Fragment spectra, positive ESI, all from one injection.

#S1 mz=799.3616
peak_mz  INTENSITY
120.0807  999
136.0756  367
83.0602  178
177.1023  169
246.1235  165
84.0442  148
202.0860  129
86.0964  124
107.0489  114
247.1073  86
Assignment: Tentative composition C37H51N8O12+. Confidence 0.52. tR 4.4 min.
Peak formulas, by exact mass: 83.0602 C4H7N2+ | 84.0442 C4H6NO+ | 86.0964 C5H12N+ | 107.0489 C7H7O+ | 120.0807 C8H10N+ | 136.0756 C8H10NO+ | 177.1023 C10H13N2O+ | 202.0860 C12H12NO2+ | 246.1235 C13H16N3O2+ | 247.1073 C13H15N2O3+

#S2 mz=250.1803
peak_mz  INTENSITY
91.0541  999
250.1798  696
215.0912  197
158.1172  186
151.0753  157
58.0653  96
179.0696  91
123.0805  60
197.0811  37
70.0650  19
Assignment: Likely formula C15H24NO2 ([M]+, ion C15H24NO2+). Confidence 0.87. tR 3.7 min.
Peak formulas, by exact mass: 58.0653 C3H8N+ | 91.0541 C7H7+ | 123.0805 C8H11O+ | 151.0753 C9H11O2+ | 158.1172 C8H16NO2+ | 250.1798 precursor
Candidates for C15H24NO2 [M]+, with the chance of each: C[N+](C)(CCCCCC(=O)O)Cc1ccccc1 (in silico) 0.23 | other 0.77

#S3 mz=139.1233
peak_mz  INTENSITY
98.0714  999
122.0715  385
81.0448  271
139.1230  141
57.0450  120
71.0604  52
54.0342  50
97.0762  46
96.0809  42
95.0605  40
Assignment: Composition C8H15N2+; not identified further. This scan alone may not settle the call. Much of the strong signal is not assigned to this ion. tR 10.0 min.

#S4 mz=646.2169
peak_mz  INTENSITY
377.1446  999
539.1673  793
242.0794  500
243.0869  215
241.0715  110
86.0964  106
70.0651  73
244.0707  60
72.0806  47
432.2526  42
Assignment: Low-mass fragments fit 86.0964 C5H12N+, 70.0651 C4H8N+. No confident formula. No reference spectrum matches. tR 4.5 min.

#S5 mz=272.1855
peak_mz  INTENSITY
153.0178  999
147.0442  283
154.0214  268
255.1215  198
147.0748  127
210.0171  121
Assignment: Tentative composition C14H26NO4+. This scan alone may not settle the call. tR 5.3 min.

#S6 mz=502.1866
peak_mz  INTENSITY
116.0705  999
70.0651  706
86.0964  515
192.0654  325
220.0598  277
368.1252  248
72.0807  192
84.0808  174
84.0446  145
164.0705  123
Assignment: Low-mass fragments fit 116.0705 C5H10NO2+, 86.0964 C5H12N+, 84.0808 C5H10N+, 84.0446 C4H6NO+, 72.0807 C4H10N+, 70.0651 C4H8N+. Commonly read as 86.0964 (leucine or isoleucine immonium), 84.0808 (lysine or pipecolate immonium), 70.0651 (proline immonium), though other structures fit. Candidate ion formulas, none certain: C24H33NNaO7S+, score 0.13. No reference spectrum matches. tR 3.7 min.

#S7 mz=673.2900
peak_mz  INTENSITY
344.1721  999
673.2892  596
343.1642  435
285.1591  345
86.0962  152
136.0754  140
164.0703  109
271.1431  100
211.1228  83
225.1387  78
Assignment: Low-mass fragments fit 136.0754 C8H10NO+, 86.0962 C5H12N+. Commonly read as 86.0962 (leucine or isoleucine immonium), though other structures fit. No confident formula. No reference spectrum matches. tR 4.5 min.

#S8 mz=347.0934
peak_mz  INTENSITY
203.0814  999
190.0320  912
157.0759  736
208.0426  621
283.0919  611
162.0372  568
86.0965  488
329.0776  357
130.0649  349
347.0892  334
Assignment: Low-mass fragments fit 157.0759 C10H9N2+, 130.0649 C9H8N+, 86.0965 C5H12N+. Commonly read as 130.0649 (indole methylene), 86.0965 (leucine or isoleucine immonium), though other structures fit. No confident formula. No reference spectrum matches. tR 3.6 min.

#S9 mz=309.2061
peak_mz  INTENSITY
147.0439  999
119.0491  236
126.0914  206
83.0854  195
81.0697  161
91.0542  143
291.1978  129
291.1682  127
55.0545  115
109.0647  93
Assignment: Likely formula C18H28O4 ([M+H]+, ion C18H29O4+). Confidence 0.80. tR 4.4 min.
Peak formulas, by exact mass: 55.0545 C4H7+ | 81.0697 C6H9+ | 83.0854 C6H11+ | 91.0542 C7H7+ | 109.0647 C7H9O+ | 119.0491 C8H7O+ | 147.0439 C9H7O2+

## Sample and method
Species: Mus musculus
Mass spectrometer: Q Exactive
Study: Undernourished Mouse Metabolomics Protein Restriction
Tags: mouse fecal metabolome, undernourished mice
